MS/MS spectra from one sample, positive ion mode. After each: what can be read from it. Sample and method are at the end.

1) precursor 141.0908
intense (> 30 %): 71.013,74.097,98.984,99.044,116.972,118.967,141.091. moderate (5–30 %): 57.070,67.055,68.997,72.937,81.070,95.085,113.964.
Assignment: Likely formula C8H12O2 ([M+H]+, ion C8H13O2+). Observed at 374 s.

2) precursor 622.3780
intense (> 30 %): 67.054 [C5H7+],81.070 [C6H9+],95.086 [C7H11+],97.028 [C5H5O2+],99.044 [C5H7O2+],127.039 [C6H7O3+]. moderate (5–30 %): 69.070 [C5H9+],83.086 [C6H11+],93.070 [C7H9+],97.101 [C7H13+],107.085 [C8H11+],109.101 [C8H13+],145.049 [C6H9O4+],263.237 [C18H31O+].
Assignment: [M+NH4]+ of C30H52O12; a weak lead is CCCCCC=CCC=CCCCCCCCC(=O)OCC1OC(OC2OC(CO)C(O)C(O)C2O)C(O)C(O)C1O or something close to it. Observed at 370 s.
Chance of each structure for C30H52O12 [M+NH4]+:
CCCCCC=CCC=CCCCCCCCC(=O)OCC1(OC2OC(CO)C(O)C(O)C2O)OC(CO)C(O)C1O 0.06
CCCCCC=CCC=CCCCCCCCC(=O)OCC1OC(OC2(CO)OC(CO)C(O)C2O)C(O)C(O)C1O 0.06
CCCCCC=CCC=CCCCCCCCC(=O)OCC1OC(CO)(OC2OC(CO)C(O)C(O)C2O)C(O)C1O 0.03
CCCCCC=CCC=CCCCCCCCC(=O)OCC1OC(OC2OC(CO)C(O)C(O)C2O)C(O)C(O)C1O 0.03
not listed 0.82

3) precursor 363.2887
intense (> 30 %): 57.070 [C4H9+],69.070 [C5H9+],85.065 [C5H9O+],165.127 [C11H17O+],207.175 [C14H23O+],345.282,363.290 [C23H39O3+ (precursor)]. moderate (5–30 %): 71.086 [C5H11+],81.070 [C6H9+],93.070 [C7H9+],95.085 [C7H11+],99.080 [C6H11O+],226.021,261.221 [C18H29O+].
Assignment: Tentative composition C23H39O3+. Observed at 398 s.

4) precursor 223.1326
intense (> 30 %): 67.055 [C5H7+],81.070 [C6H9+],95.049 [C6H7O+],95.085 [C7H11+],109.101 [C8H13+]. moderate (5–30 %): 69.070 [C5H9+],93.070 [C7H9+],107.085 [C8H11+],121.101 [C9H13+],145.101 [C11H13+ (loss of C2H6O3)],163.112 [C11H15O+ (loss of C2H4O2)],163.148,187.149,223.133 [C13H19O3+ (precursor)].
Assignment: Likely formula C13H18O3 ([M+H]+, ion C13H19O3+). Observed at 362 s.

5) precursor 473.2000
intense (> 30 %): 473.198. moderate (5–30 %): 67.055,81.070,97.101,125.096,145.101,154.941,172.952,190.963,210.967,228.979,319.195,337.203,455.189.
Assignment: Mass differences fit H2O to 455.189. Low-mass fragments fit 145.101 C11H13+, 125.096 C8H13O+, 97.101 C7H13+, 81.070 C6H9+, 67.055 C5H7+. Observed at 361 s.

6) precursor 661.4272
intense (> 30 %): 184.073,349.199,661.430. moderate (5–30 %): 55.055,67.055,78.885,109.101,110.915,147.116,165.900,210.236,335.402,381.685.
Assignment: Tentative formulas, best first: C36H62NaO9+ (64% of fragment height). Top candidate: [M+Na]+ of C36H62O9. If C36H62NaO9+: assigned ions: 349.199 C18H30NaO5+, 147.116 C11H15+, 109.101 C8H13+, 67.055 C5H7+, 55.055 C4H7+. Observed at 389 s.

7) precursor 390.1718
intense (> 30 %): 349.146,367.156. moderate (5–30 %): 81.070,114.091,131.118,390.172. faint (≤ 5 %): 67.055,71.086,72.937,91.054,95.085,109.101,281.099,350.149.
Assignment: Low-mass fragments fit 131.118 C6H15N2O+, 114.091 C6H12NO+, 81.070 C6H9+. Observed at 396 s.

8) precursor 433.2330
intense (> 30 %): 81.070 [C6H9+],93.070 [C7H9+],95.085 [C7H11+],98.984 [H4O4P+],107.086 [C8H11+],121.101 [C9H13+],261.220,335.257 [C21H35O3+ (loss of H3PO4)]. moderate (5–30 %): 67.055 [C5H7+],109.101 [C8H13+],133.101 [C10H13+],135.117 [C10H15+],161.132 [C12H17+],173.021 [C3H10O6P+].
Assignment: Likely formula C21H37O7P ([M+H]+, ion C21H38O7P+). Class: Glycerophospholipids. Observed at 367 s.

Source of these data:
Source given for the study: C57BL/6N
Mass spectrometer: Q Exactive
Sample: extract: methanol-water (1:1); latitude and longitude as deposited: 42.06 N, 87.67 W; material: control food; method: C18 reverse phase, positive mode, Q Exactive; time: pre sleep deprivation
Data set: ONR Primary - Stool
Keywords: sleep, GNPS, ONR, Stool, Metabolomics
